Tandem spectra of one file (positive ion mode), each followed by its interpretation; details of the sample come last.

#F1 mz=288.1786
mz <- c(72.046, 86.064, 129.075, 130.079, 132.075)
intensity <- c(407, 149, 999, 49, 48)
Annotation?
Likely magnesium adduct ion: MgC13H28O5+. RT 138 s.

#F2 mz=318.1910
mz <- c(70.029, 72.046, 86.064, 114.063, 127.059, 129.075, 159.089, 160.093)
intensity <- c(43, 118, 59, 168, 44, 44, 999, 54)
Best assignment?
Candidate ion formulas, none certain: C15H28NO6+, score 0.09. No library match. RT 140 s.

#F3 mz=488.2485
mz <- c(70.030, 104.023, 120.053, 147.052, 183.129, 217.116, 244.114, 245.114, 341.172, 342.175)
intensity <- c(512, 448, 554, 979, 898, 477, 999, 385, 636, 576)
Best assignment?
Formula: undetermined. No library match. RT 143 s.

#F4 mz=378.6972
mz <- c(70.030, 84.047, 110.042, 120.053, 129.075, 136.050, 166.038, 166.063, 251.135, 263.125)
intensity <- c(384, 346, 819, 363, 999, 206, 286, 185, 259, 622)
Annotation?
Small ions: 136.050 C6H6N3O+. Formula: undetermined. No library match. RT 158 s.

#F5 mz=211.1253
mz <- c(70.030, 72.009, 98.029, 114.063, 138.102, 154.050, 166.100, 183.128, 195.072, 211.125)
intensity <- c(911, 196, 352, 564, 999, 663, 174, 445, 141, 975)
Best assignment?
Formula: undetermined. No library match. RT 162 s.

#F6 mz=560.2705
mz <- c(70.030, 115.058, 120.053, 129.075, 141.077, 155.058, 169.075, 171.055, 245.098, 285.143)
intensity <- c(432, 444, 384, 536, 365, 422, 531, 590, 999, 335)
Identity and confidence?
Small ions: 141.077 C5H9N4O+. Formula: undetermined. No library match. RT 163 s.

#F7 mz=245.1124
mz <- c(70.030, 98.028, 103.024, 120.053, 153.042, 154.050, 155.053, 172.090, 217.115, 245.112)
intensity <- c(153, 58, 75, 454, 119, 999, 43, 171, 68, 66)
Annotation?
Precursor loses C3H9NO2 to 154.050. Small ions: 154.050 C7H8NO3+. Formula: undetermined. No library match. RT 171 s.

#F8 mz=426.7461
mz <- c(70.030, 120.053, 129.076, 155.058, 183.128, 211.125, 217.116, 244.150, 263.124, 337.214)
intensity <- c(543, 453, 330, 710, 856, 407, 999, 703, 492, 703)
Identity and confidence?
Formula: undetermined. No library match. RT 171 s.

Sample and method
Organism listed for the study: Skin microbe isolates
MS platform: impact HD
Setting: human skin isolate
Material: culture extract of skin isolate
Medium: TSB
Extract: SPE HLB, 100% MeOH elution
Data set: Human Skin Microbiome Isolates
Keywords: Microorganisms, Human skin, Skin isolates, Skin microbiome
